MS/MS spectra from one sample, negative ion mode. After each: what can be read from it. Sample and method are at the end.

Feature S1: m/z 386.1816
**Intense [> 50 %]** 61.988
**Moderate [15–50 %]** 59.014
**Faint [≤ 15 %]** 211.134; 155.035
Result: Ranked ion formulas (unconfirmed): C18H28NO8- (85% of fragment height). Under C18H28NO8-: fragment formulas: 211.134 C12H19O3-, 59.014 C2H3O2-. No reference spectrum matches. CE 27.5.

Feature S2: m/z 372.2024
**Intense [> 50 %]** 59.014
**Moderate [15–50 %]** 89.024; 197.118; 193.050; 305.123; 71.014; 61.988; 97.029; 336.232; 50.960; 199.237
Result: Tentative composition C18H30NO7-. (p = 0.86). CE 27.5.
Peak formulas, by exact mass: 59.014 C2H3O2- | 71.014 C3H3O2- | 89.024 C3H5O3- | 97.029 C5H5O2- | 197.118 C11H17O3-

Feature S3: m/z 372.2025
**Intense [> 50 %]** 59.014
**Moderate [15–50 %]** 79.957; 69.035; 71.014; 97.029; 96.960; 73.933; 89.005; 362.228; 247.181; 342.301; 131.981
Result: Tentative composition C18H30NO7-. Much of the strong signal is not assigned to this ion. CE 27.5.

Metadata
Species named by the depositors: Nyssa sinensis
Mass spectrometer: Q Exactive
Project: Reference metabolome of Nyssa sinensis, several tissues, redundant spectra removed
